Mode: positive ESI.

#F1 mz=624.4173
251.0467 3
327.0779 37 C18H16O4P+
397.1561 35 C23H26O4P+
467.2346 44 C28H36O4P+ (loss of C10H23N)
537.3130 100 C33H46O4P+ (loss of C5H13N)
607.3909 35 C38H56O4P+ (loss of NH3)
Ion C38H59NO4P+, likely [M+NH4]+ of C38H55O4P; structure open. tR 742 s.
Ranked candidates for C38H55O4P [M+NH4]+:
- CCC(C)(C)c1ccc(OP(=O)(Oc2ccccc2)Oc2ccc(C(C)(C)CC)cc2C(C)(C)CC)c(C(C)(C)CC)c1 (in silico) (0.12)
- CCC(C)(C)c1ccc(OP(=O)(Oc2ccc(C(C)(C)CC)cc2)Oc2ccc(C(C)(C)CC)cc2C(C)(C)CC)cc1 (in silico) (0.03)
- other (0.85)

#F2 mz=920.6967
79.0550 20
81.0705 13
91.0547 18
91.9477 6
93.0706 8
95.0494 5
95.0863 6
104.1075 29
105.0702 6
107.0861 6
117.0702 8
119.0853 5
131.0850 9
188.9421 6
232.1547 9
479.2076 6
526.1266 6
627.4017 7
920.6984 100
Small ions: 119.0853 C9H11+, 117.0702 C9H9+, 107.0861 C8H11+, 105.0702 C8H9+, 104.1075 C5H14NO+, 95.0494 C6H7O+, 91.0547 C7H7+. Commonly read as 104.1075 (choline), 91.0547 (benzyl or tropylium), though other structures fit. tR 727 s.

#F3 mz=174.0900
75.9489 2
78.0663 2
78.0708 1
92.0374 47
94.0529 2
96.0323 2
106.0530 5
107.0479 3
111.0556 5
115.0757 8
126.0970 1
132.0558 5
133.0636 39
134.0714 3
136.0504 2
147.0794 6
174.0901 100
Losses from the precursor: HCN to 147.0794. Small ions: 134.0714 C7H8N3+, 132.0558 C7H6N3+, 115.0757 C6H11O2+. tR 697 s.

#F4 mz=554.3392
76.0401 5
81.0703 3
83.0862 4
90.0555 54
95.0861 5 C7H11+
97.1015 4
109.1015 5 C8H13+
111.1172 2
121.1016 4 C9H13+
135.1170 3
149.1323 3
223.2056 2
252.2330 3
312.2528 28
327.0778 51 C18H16O4P+
330.2634 11
397.1561 37 C23H26O4P+ (loss of C10H23N)
467.2344 41 C28H36O4P+ (loss of C5H13N)
537.3129 100 C33H46O4P+ (loss of NH3)
Tentative composition C33H49NO4P+. tR 740 s.
Ranked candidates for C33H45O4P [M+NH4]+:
- tris[4-(2-methylbutan-2-yl)phenyl] phosphate, CCC(C)(C)c1ccc(OP(=O)(Oc2ccc(C(C)(C)CC)cc2)Oc2ccc(C(C)(C)CC)cc2)cc1 (0.46)
- tris(4-pentylphenyl) phosphate, CCCCCc1ccc(OP(=O)(Oc2ccc(CCCCC)cc2)Oc2ccc(CCCCC)cc2)cc1 (0.05)
- other (0.49)

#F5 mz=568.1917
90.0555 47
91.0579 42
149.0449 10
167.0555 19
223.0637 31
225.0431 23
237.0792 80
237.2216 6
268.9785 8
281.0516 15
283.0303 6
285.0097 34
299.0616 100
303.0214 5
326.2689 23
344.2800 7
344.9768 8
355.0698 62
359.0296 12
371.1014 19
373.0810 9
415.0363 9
Small ions: 149.0449 C5H9O5+, 90.0555 C3H8NO2+. tR 705 s.

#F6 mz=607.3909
251.0461 7
327.0778 67 C18H16O4P+
397.1563 55 C23H26O4P+
467.2346 59 C28H36O4P+ (loss of C10H20)
537.3131 100 C33H46O4P+ (loss of C5H10)
607.3931 15 C38H56O4P+ precursor
Ion C38H56O4P+, likely [M+H]+ of C38H55O4P; structure open. Likely class: Organic phosphoric acids and derivatives. tR 740 s.
Ranked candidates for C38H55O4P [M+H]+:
- CCC(C)(C)c1ccc(OP(=O)(Oc2ccccc2)Oc2ccc(C(C)(C)CC)cc2C(C)(C)CC)c(C(C)(C)CC)c1 (in silico) (0.10)
- CCC(C)(C)c1ccc(OP(=O)(Oc2ccc(C(C)(C)CC)cc2)Oc2ccc(C(C)(C)CC)cc2C(C)(C)CC)cc1 (in silico) (0.06)
- other (0.84)

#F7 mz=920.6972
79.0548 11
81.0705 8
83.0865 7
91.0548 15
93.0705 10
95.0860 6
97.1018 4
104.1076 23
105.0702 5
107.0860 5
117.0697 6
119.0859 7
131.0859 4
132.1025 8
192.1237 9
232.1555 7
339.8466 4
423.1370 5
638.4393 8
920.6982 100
Small ions: 132.1025 C6H14NO2+, 131.0859 C10H11+, 119.0859 C9H11+, 117.0697 C9H9+, 107.0860 C8H11+, 105.0702 C8H9+, 104.1076 C5H14NO+, 95.0860 C7H11+, 93.0705 C7H9+, 91.0548 C7H7+, 81.0705 C6H9+, 79.0548 C6H7+. Commonly read as 104.1076 (choline), 91.0548 (benzyl or tropylium), though other structures fit. tR 721 s.

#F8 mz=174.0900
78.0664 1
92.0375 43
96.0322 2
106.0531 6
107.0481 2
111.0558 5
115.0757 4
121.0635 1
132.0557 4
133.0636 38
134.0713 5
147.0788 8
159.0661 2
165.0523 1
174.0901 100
Losses from the precursor: HCN to 147.0788. Small ions: 134.0713 C7H8N3+, 132.0557 C7H6N3+, 115.0757 C6H11O2+. tR 689 s.

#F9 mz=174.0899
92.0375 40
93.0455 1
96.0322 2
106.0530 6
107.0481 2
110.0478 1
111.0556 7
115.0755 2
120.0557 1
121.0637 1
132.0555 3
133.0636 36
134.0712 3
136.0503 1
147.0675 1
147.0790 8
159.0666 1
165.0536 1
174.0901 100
Losses from the precursor: HCN to 147.0790. Small ions: 134.0712 C7H8N3+, 132.0555 C7H6N3+, 115.0755 C6H11O2+. tR 684 s.

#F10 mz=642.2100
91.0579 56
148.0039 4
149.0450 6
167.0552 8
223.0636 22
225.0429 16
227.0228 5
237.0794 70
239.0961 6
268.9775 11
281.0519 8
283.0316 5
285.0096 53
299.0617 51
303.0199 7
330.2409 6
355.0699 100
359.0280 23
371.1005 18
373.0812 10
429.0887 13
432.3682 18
Likely siloxane background ion. tR 736 s.

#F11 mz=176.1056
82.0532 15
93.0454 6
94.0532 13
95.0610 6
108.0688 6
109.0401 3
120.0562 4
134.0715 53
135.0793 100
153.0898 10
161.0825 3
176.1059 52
Small ions: 134.0715 C7H8N3+. tR 689 s.

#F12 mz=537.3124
327.0779 100 C18H16O4P+
397.1563 58 C23H26O4P+ (loss of C10H20)
467.2345 62 C28H36O4P+ (loss of C5H10)
537.3129 97 C33H46O4P+ precursor
Ion C33H46O4P+, likely [M+H]+ of C33H45O4P; structure open. Likely class: Organic phosphoric acids and derivatives. tR 734 s.
Ranked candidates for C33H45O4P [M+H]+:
- tris[4-(2-methylbutan-2-yl)phenyl] phosphate, CCC(C)(C)c1ccc(OP(=O)(Oc2ccc(C(C)(C)CC)cc2)Oc2ccc(C(C)(C)CC)cc2)cc1 (0.49)
- tris[2-(2-methylbutan-2-yl)phenyl] phosphate, CCC(C)(C)c1ccccc1OP(=O)(Oc1ccccc1C(C)(C)CC)Oc1ccccc1C(C)(C)CC (0.03)
- tris(4-pentan-3-ylphenyl) phosphate, CCC(CC)c1ccc(OP(=O)(Oc2ccc(C(CC)CC)cc2)Oc2ccc(C(CC)CC)cc2)cc1 (0.03)
- other (0.45)

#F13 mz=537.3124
327.0780 100 C18H16O4P+
397.1563 55 C23H26O4P+ (loss of C10H20)
467.2347 57 C28H36O4P+ (loss of C5H10)
537.3130 88 C33H46O4P+ precursor
Ion C33H46O4P+, likely [M+H]+ of C33H45O4P; structure open. Likely class: Organic phosphoric acids and derivatives. tR 745 s.
Ranked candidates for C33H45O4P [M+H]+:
- tris[4-(2-methylbutan-2-yl)phenyl] phosphate, CCC(C)(C)c1ccc(OP(=O)(Oc2ccc(C(C)(C)CC)cc2)Oc2ccc(C(C)(C)CC)cc2)cc1 (0.49)
- tris[2-(2-methylbutan-2-yl)phenyl] phosphate, CCC(C)(C)c1ccccc1OP(=O)(Oc1ccccc1C(C)(C)CC)Oc1ccccc1C(C)(C)CC (0.03)
- tris(4-pentan-3-ylphenyl) phosphate, CCC(CC)c1ccc(OP(=O)(Oc2ccc(C(CC)CC)cc2)Oc2ccc(C(CC)CC)cc2)cc1 (0.03)
- other (0.45)

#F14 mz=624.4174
251.0466 3
327.0779 37 C18H16O4P+
397.1562 37 C23H26O4P+
467.2346 51 C28H36O4P+ (loss of C10H23N)
537.3129 100 C33H46O4P+ (loss of C5H13N)
607.3916 29 C38H56O4P+ (loss of NH3)
Ion C38H59NO4P+, likely [M+NH4]+ of C38H55O4P; structure open. tR 725 s.
Ranked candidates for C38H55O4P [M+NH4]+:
- CCC(C)(C)c1ccc(OP(=O)(Oc2ccccc2)Oc2ccc(C(C)(C)CC)cc2C(C)(C)CC)c(C(C)(C)CC)c1 (in silico) (0.12)
- CCC(C)(C)c1ccc(OP(=O)(Oc2ccc(C(C)(C)CC)cc2)Oc2ccc(C(C)(C)CC)cc2C(C)(C)CC)cc1 (in silico) (0.03)
- other (0.85)

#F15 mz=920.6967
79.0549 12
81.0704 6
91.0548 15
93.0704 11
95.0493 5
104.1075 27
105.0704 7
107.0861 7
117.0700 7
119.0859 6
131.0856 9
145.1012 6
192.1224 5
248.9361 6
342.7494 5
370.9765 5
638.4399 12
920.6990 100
Small ions: 145.1012 C11H13+, 131.0856 C10H11+, 119.0859 C9H11+, 117.0700 C9H9+, 107.0861 C8H11+, 105.0704 C8H9+, 104.1075 C5H14NO+, 95.0493 C6H7O+, 93.0704 C7H9+, 91.0548 C7H7+, 81.0704 C6H9+. Commonly read as 104.1075 (choline), 91.0548 (benzyl or tropylium), though other structures fit. tR 734 s.

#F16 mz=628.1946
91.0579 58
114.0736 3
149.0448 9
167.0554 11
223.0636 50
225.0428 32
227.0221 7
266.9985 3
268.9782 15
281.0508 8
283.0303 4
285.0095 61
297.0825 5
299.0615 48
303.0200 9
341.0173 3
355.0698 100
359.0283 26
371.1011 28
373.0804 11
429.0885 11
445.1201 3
Likely siloxane background ion. tR 684 s.

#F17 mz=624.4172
251.0472 3
327.0778 38 C18H16O4P+
397.1562 33 C23H26O4P+
467.2342 44 C28H36O4P+ (loss of C10H23N)
537.3127 100 C33H46O4P+ (loss of C5H13N)
607.3907 35 C38H56O4P+ (loss of NH3)
Ion C38H59NO4P+, likely [M+NH4]+ of C38H55O4P; structure open. tR 731 s.
Ranked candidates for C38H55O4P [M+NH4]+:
- CCC(C)(C)c1ccc(OP(=O)(Oc2ccccc2)Oc2ccc(C(C)(C)CC)cc2C(C)(C)CC)c(C(C)(C)CC)c1 (in silico) (0.12)
- CCC(C)(C)c1ccc(OP(=O)(Oc2ccc(C(C)(C)CC)cc2)Oc2ccc(C(C)(C)CC)cc2C(C)(C)CC)cc1 (in silico) (0.03)
- other (0.85)

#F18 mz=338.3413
81.0704 50 C6H9+
83.0862 44 C6H11+
85.1017 12 C6H13+
93.0704 16 C7H9+
95.0860 31 C7H11+
97.0653 12 C6H9O+
97.1017 57 C7H13+
100.0761 22 C5H10NO+
107.0859 17 C8H11+
109.1016 26 C8H13+
111.0808 18 C7H11O+
111.1172 28 C8H15+
114.0917 16 C6H12NO+
121.1011 26 C9H13+
123.1173 14 C9H15+
135.1170 31 C10H15+
142.1229 9 C8H16NO+ (loss of C14H28)
149.1325 24 C11H17+ (loss of C11H27NO)
163.1482 15 C12H19+ (loss of C10H25NO)
303.3045 28 C22H39+ (loss of H2O + NH3)
321.3151 34 C22H41O+ (loss of NH3)
338.3414 100 C22H44NO+ precursor
Ion C22H44NO+, likely [M+H]+ of C22H43NO; structure open. Likely class: Fatty Acyls. tR 739 s.

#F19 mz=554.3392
76.0400 6
81.0706 2
83.0860 3
90.0555 27
95.0860 2
121.1015 3
135.1166 2
312.2531 17
327.0779 55 C18H16O4P+
330.2641 6
397.1562 40 C23H26O4P+ (loss of C10H23N)
467.2343 41 C28H36O4P+ (loss of C5H13N)
537.3130 100 C33H46O4P+ (loss of NH3)
Tentative composition C33H49NO4P+. tR 735 s.
Ranked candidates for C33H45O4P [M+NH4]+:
- tris[4-(2-methylbutan-2-yl)phenyl] phosphate, CCC(C)(C)c1ccc(OP(=O)(Oc2ccc(C(C)(C)CC)cc2)Oc2ccc(C(C)(C)CC)cc2)cc1 (0.46)
- tris(4-pentylphenyl) phosphate, CCCCCc1ccc(OP(=O)(Oc2ccc(CCCCC)cc2)Oc2ccc(CCCCC)cc2)cc1 (0.05)
- other (0.49)

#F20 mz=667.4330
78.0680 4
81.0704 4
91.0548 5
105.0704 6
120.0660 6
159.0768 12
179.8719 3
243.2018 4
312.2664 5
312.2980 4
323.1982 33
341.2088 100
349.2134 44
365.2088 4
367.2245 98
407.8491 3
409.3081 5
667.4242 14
Small ions: 159.0768 C6H11N2O3+, 105.0704 C8H9+, 91.0548 C7H7+. tR 690 s.

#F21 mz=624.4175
251.0471 4
327.0782 42 C18H16O4P+
397.1566 36 C23H26O4P+
467.2350 51 C28H36O4P+ (loss of C10H23N)
537.3132 100 C33H46O4P+ (loss of C5H13N)
607.3922 33 C38H56O4P+ (loss of NH3)
Ion C38H59NO4P+, likely [M+NH4]+ of C38H55O4P; structure open. tR 720 s.
Ranked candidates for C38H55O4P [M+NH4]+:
- CCC(C)(C)c1ccc(OP(=O)(Oc2ccccc2)Oc2ccc(C(C)(C)CC)cc2C(C)(C)CC)c(C(C)(C)CC)c1 (in silico) (0.12)
- CCC(C)(C)c1ccc(OP(=O)(Oc2ccc(C(C)(C)CC)cc2)Oc2ccc(C(C)(C)CC)cc2C(C)(C)CC)cc1 (in silico) (0.03)
- other (0.85)

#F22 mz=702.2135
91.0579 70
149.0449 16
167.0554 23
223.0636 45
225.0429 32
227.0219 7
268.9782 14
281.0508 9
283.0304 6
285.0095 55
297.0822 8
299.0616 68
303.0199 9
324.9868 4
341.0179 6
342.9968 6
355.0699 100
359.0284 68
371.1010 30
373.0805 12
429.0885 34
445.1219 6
Likely siloxane background ion. tR 714 s.

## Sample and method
Study organism: Lingulodinium
Acquired on: Q Exactive
Study design: Environmental metabolomics of seawater dissolved organic matter and sea spray aerosol collected during a spring dinoflagellate red tide at a coastal pier. Samples were taken on successive days to follow changes over the bloom.
Method: positive mode
Setting: coastal pier, red tide bloom
Material: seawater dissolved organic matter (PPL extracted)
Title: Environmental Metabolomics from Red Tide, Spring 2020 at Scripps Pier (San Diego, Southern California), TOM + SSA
